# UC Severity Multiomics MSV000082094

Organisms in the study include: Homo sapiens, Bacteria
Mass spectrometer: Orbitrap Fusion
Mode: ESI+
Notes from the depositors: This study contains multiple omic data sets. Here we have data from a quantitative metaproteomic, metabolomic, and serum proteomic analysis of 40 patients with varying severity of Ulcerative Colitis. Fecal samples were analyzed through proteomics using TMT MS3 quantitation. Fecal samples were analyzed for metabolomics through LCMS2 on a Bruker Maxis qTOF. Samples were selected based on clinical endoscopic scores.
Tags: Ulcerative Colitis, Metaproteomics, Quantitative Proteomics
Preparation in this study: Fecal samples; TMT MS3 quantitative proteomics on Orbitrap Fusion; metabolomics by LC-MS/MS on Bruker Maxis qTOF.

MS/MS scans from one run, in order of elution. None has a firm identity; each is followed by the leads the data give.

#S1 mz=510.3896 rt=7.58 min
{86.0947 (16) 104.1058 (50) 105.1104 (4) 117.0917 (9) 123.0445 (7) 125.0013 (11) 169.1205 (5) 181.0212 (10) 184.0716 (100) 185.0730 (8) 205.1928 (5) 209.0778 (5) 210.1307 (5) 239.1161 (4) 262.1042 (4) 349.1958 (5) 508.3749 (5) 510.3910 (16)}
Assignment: Likely the lipid LPC O-18:0 (C26H56NO6P, [M+H]+).
Annotated peaks: m/z 510.3910 C26H57NO6P+ (precursor); m/z 205.1928 C15H25+; m/z 184.0716 C5H15NO4P+; m/z 169.1205 C10H17O2+; m/z 123.0445 C7H7O2+; m/z 117.0917 C6H13O2+; m/z 104.1058 C5H14NO+; m/z 86.0947 C5H12N+

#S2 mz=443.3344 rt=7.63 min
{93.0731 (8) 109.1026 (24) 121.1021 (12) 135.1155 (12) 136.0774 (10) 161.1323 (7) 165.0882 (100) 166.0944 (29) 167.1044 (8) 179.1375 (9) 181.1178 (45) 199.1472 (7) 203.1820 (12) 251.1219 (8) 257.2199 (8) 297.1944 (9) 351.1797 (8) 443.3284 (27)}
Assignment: Low-mass fragments fit 161.1323 C12H17+, 121.1021 C9H13+.

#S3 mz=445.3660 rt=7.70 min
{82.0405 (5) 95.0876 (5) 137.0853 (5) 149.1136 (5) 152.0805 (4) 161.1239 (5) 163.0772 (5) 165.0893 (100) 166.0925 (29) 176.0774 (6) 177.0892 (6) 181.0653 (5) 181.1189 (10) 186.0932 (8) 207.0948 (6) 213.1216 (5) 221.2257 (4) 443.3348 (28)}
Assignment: Likely formula C29H48O3 ([M+H]+, ion C29H49O3+).
Chance of each structure for C29H48O3 [M+H]+: Cc1c(C)c2c(c(C)c1O)CCC(C)(CCCC(C)CCCC(C)CCCC(C)C=O)O2 (in silico) 0.08; Cc1c(C)c2c(c(C)c1O)CC(=O)C(C)(CCCC(C)CCCC(C)CCCC(C)C)O2 0.04; Cc1c(C)c2c(c(C)c1O)CCC(C)(CCCC(C)CCCC(C)CCCC1(C)CO1)O2 (in silico) 0.04; other 0.84
Annotated peaks: m/z 221.2257 C16H29+; m/z 177.0892 C11H13O2+; m/z 165.0893 C10H13O2+

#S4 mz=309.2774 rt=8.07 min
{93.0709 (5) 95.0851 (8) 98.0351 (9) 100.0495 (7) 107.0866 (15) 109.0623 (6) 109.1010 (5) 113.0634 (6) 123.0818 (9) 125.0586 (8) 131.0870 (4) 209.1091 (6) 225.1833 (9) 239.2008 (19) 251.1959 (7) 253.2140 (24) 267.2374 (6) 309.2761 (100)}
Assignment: Tentative composition C20H37O2+.

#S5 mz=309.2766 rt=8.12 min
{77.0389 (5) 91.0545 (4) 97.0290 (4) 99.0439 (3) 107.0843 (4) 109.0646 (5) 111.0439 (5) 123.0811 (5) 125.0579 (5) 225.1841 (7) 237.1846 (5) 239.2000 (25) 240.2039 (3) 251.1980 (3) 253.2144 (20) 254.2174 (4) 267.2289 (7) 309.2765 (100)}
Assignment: Tentative composition C20H37O2+. A better scan would help confirm this.
Annotated peaks: m/z 309.2765 C20H37O2+ (precursor); m/z 267.2289 C17H31O2+; m/z 253.2144 C16H29O2+; m/z 251.1980 C16H27O2+; m/z 239.2000 C15H27O2+; m/z 237.1846 C15H25O2+; m/z 225.1841 C14H25O2+; m/z 125.0579 C7H9O2+; m/z 123.0811 C8H11O+; m/z 111.0439 C6H7O2+; m/z 109.0646 C7H9O+; m/z 107.0843 C8H11+; m/z 99.0439 C5H7O2+; m/z 97.0290 C5H5O2+; m/z 91.0545 C7H7+; m/z 77.0389 C6H5+

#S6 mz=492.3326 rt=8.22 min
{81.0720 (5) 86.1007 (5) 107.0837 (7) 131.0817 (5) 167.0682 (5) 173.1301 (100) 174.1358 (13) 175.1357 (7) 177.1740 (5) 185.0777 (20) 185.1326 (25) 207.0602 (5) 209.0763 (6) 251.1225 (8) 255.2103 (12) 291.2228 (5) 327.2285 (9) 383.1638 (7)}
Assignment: Tentative composition C28H46NO6+. A better scan would help confirm this.
Annotated peaks: m/z 327.2285 C22H31O2+; m/z 255.2103 C19H27+; m/z 185.1326 C14H17+; m/z 173.1301 C13H17+; m/z 167.0682 C9H11O3+; m/z 107.0837 C8H11+

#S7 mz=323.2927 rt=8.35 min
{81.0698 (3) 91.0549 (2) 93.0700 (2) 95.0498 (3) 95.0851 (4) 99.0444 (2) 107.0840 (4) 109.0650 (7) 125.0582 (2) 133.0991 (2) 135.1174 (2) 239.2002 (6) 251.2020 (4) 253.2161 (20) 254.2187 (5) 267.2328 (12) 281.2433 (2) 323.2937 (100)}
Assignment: Losses from the precursor: C4H8 to 267.2328. Tentative formulas, best first: C21H39O2+ (84% of fragment height). If C21H39O2+: fragment formulas: 267.2328 C17H31O2+, 253.2161 C16H29O2+, 251.2020 C16H27O2+, 239.2002 C15H27O2+, 135.1174 C10H15+, 133.0991 C10H13+, 125.0582 C7H9O2+, 109.0650 C7H9O+, 107.0840 C8H11+, 99.0444 C5H7O2+, 95.0851 C7H11+, 95.0498 C6H7O+, 93.0700 C7H9+, 91.0549 C7H7+, 81.0698 C6H9+.

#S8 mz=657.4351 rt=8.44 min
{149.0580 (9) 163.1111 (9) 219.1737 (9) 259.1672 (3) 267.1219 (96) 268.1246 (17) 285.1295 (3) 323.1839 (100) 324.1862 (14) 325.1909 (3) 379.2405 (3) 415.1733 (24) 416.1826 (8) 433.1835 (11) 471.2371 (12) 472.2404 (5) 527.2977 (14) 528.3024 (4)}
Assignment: Tentatively CC(C)(C)c1cc(CCC(=O)OCC(CO)(CO)COC(=O)CCc2cc(C(C)(C)C)c(O)c(C(C)(C)C)c2)cc(C(C)(C)C)c1O (C39H60O8, [M+H]+).
Chance of each structure for C39H60O8 [M+H]+: CC(C)(C)c1cc(CCC(=O)OCC(CO)(CO)COC(=O)CCc2cc(C(C)(C)C)c(O)c(C(C)(C)C)c2)cc(C(C)(C)C)c1O 0.64; CC(C)(C)c1cc(CCC(=O)OCC(C)(COC(=O)CCc2cc(C(C)(C)C)c(O)c(C(C)(C)C)c2)C(O)O)cc(C(C)(C)C)c1O 0.07; other 0.29
Annotated peaks: m/z 527.2977 C31H43O7+; m/z 471.2371 C27H35O7+; m/z 433.1835 C23H29O8+; m/z 415.1733 C23H27O7+; m/z 323.1839 C18H27O5+; m/z 267.1219 C14H19O5+; m/z 219.1737 C15H23O+; m/z 163.1111 C11H15O+; m/z 149.0580 C9H9O2+

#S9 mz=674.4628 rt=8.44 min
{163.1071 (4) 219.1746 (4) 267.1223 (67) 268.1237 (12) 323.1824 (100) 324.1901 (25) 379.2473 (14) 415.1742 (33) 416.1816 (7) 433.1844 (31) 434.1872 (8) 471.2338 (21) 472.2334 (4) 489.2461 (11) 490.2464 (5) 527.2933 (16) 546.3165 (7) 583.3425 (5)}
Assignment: Likely CC(C)(C)c1cc(CCC(=O)OCC(CO)(CO)COC(=O)CCc2cc(C(C)(C)C)c(O)c(C(C)(C)C)c2)cc(C(C)(C)C)c1O (C39H60O8, [M+NH4]+).
Chance of each structure for C39H60O8 [M+NH4]+: CC(C)(C)c1cc(CCC(=O)OCC(CO)(CO)COC(=O)CCc2cc(C(C)(C)C)c(O)c(C(C)(C)C)c2)cc(C(C)(C)C)c1O 0.77; other 0.23
Annotated peaks: m/z 489.2461 C27H37O8+; m/z 433.1844 C23H29O8+; m/z 379.2473 C22H35O5+; m/z 323.1824 C18H27O5+; m/z 267.1223 C14H19O5+

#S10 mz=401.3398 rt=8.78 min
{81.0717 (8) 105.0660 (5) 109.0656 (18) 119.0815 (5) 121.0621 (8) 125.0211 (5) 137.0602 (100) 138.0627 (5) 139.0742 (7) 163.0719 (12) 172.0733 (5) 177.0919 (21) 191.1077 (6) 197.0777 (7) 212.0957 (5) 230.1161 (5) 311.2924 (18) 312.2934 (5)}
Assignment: The ion is C27H45O2+. A better scan would help confirm this.
Chance of each structure for C27H44O2 [M+H]+: CC(=CCCC1(C)CCc2cc(O)cc(C)c2O1)CCCC(C)CCCC(C)C 0.39; 2,8-dimethyl-2-(2,8,12-trimethyltridecyl)chromen-6-ol, Cc1cc(O)cc2c1OC(C)(CC(C)CCCCCC(C)CCCC(C)C)C=C2 0.03; other 0.58
Annotated peaks: m/z 311.2924 C20H39O2+; m/z 191.1077 C12H15O2+; m/z 177.0919 C11H13O2+; m/z 139.0742 C8H11O2+; m/z 137.0602 C8H9O2+; m/z 109.0656 C7H9O+

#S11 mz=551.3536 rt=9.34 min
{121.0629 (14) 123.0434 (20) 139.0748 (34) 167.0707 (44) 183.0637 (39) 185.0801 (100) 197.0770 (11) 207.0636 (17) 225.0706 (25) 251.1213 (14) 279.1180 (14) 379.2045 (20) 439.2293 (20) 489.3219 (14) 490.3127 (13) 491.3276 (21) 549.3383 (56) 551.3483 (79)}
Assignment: Likely formula C29H52O8 ([M+Na]+, ion C29H52NaO8+). A better scan would help confirm this.
Annotated peaks: m/z 551.3483 C29H52NaO8+ (precursor); m/z 491.3276 C27H48NaO6+; m/z 439.2293 C21H36NaO8+; m/z 379.2045 C19H32NaO6+; m/z 197.0770 C8H14NaO4+; m/z 185.0801 C9H13O4+; m/z 167.0707 C9H11O3+; m/z 139.0748 C8H11O2+; m/z 123.0434 C7H7O2+

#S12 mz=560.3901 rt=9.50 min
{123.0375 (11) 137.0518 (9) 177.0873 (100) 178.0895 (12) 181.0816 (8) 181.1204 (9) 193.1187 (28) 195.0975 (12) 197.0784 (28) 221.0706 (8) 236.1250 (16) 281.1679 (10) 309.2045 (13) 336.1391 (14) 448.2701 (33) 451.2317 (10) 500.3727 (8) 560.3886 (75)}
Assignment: Likely formula C31H55NO6 ([M+Na]+, ion C31H55NNaO6+). A better scan would help confirm this.
Annotated peaks: m/z 560.3886 C31H55NNaO6+ (precursor); m/z 336.1391 C15H23NNaO6+; m/z 195.0975 C9H16NaO3+; m/z 193.1187 C10H18NaO2+; m/z 181.0816 C8H14NaO3+; m/z 177.0873 C9H14NaO2+

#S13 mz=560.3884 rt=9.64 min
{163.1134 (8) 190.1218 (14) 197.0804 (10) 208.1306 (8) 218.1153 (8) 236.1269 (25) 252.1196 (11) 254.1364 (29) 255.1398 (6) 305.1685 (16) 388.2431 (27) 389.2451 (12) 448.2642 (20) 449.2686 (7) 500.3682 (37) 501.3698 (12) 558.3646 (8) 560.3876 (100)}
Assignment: Likely formula C31H55NO6 ([M+Na]+, ion C31H55NNaO6+).
Annotated peaks: m/z 560.3876 C31H55NNaO6+ (precursor); m/z 500.3682 C29H51NNaO4+; m/z 448.2642 C23H39NNaO6+; m/z 388.2431 C21H35NNaO4+; m/z 305.1685 C16H26NaO4+; m/z 197.0804 C10H13O4+; m/z 190.1218 C12H16NO+

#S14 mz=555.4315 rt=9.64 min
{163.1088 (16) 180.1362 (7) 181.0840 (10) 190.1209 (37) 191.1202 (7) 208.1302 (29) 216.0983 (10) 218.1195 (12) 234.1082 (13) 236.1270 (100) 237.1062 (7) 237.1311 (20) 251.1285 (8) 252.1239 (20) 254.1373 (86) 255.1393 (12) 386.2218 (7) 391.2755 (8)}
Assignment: Tentative composition C31H59N2O6+. This ion alone may not settle the call.
Annotated peaks: m/z 391.2755 C19H39N2O6+; m/z 254.1373 C13H20NO4+; m/z 252.1239 C13H18NO4+; m/z 251.1285 C14H19O4+; m/z 237.1062 C8H17N2O6+; m/z 236.1270 C13H18NO3+; m/z 190.1209 C12H16NO+; m/z 181.0840 C10H13O3+; m/z 180.1362 C11H18NO+

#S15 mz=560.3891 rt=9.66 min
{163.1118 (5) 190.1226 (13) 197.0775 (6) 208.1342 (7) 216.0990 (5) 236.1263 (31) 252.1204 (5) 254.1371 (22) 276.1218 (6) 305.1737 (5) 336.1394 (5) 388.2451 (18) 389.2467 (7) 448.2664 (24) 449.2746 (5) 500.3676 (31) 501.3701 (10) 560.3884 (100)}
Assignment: Likely formula C31H55NO6 ([M+Na]+, ion C31H55NNaO6+).
Annotated peaks: m/z 560.3884 C31H55NNaO6+ (precursor); m/z 500.3676 C29H51NNaO4+; m/z 448.2664 C23H39NNaO6+; m/z 388.2451 C21H35NNaO4+; m/z 336.1394 C15H23NNaO6+; m/z 208.1342 C12H18NO2+; m/z 197.0775 C8H14NaO4+; m/z 190.1226 C12H16NO+; m/z 163.1118 C11H15O+
